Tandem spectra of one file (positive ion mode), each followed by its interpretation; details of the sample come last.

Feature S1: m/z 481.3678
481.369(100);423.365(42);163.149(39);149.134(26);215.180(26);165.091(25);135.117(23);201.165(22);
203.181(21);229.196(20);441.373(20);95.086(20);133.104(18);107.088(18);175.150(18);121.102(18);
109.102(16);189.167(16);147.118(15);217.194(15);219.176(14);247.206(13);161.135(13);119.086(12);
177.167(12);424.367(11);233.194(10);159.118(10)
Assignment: Likely formula C30H50O3 ([M+Na]+, ion C30H50NaO3+). (p = 0.86). RT = 7.5 min.
Fragment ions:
481.369 C30H50NaO3+ (precursor)
219.176 C15H23O+
215.180 C16H23+
203.181 C15H23+
201.165 C15H21+
175.150 C13H19+
165.091 C10H13O2+
163.149 C12H19+
159.118 C12H15+
149.134 C11H17+
147.118 C11H15+
135.117 C10H15+
121.102 C9H13+
119.086 C9H11+
109.102 C8H13+
95.086 C7H11+

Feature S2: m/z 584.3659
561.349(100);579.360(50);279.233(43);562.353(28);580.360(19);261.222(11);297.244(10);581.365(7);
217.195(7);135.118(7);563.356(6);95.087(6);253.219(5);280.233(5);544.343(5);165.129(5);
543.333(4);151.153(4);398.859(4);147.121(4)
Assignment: Low-mass fragments fit 135.118 C10H15+, 95.087 C7H11+. No confident formula. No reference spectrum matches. RT = 7.6 min

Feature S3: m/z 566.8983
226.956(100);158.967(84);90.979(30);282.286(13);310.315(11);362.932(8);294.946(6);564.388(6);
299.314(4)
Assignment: Likely inorganic or metal-containing ion. (p = 0.80). RT = 11.1 min

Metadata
Organism or sample type: Mus musculus
MS platform: maXis
Preparation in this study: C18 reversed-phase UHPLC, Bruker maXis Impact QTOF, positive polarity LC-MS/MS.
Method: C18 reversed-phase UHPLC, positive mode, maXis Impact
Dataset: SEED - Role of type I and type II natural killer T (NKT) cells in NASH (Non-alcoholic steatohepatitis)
